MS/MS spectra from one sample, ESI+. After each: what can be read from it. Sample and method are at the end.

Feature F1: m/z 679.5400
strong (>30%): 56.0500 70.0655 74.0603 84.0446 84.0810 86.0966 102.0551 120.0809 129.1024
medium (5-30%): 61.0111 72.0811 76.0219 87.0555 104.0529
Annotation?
Fragments with one fitting formula: 129.1024 C6H13N2O+, 120.0809 C8H10N+, 102.0551 C4H8NO2+, 87.0555 C3H7N2O+, 86.0966 C5H12N+, 84.0810 C5H10N+, 84.0446 C4H6NO+, 74.0603 C3H8NO+, 72.0811 C4H10N+, 70.0655 C4H8N+, 56.0500 C3H6N+. It comes off at 4.0 min.

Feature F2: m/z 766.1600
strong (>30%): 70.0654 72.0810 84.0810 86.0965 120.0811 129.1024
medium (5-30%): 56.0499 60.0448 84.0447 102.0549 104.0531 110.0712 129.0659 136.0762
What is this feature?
Fragments with one fitting formula: 136.0762 C8H10NO+, 129.1024 C6H13N2O+, 129.0659 C5H9N2O2+, 120.0811 C8H10N+, 110.0712 C5H8N3+, 102.0549 C4H8NO2+, 86.0965 C5H12N+, 84.0810 C5H10N+, 84.0447 C4H6NO+, 72.0810 C4H10N+, 70.0654 C4H8N+, 60.0448 C2H6NO+, 56.0499 C3H6N+. It comes off at 3.9 min.

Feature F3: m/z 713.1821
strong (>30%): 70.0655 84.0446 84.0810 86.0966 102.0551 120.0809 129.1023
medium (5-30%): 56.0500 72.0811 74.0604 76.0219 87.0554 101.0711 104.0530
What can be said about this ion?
Fragments with one fitting formula: 129.1023 C6H13N2O+, 120.0809 C8H10N+, 102.0551 C4H8NO2+, 101.0711 C4H9N2O+, 87.0554 C3H7N2O+, 86.0966 C5H12N+, 84.0810 C5H10N+, 84.0446 C4H6NO+, 74.0604 C3H8NO+, 72.0811 C4H10N+, 70.0655 C4H8N+, 56.0500 C3H6N+. It comes off at 4.0 min.

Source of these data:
Sample origin: Mus musculus
Instrument: Q Exactive
Study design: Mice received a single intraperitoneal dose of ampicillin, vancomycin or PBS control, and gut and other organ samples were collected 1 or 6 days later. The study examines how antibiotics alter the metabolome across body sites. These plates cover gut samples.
Material: liver
Method: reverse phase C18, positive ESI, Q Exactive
Extract: methanol-water (1:1)
Dataset: ABX 3D Mouse Plates 1-16
MassIVE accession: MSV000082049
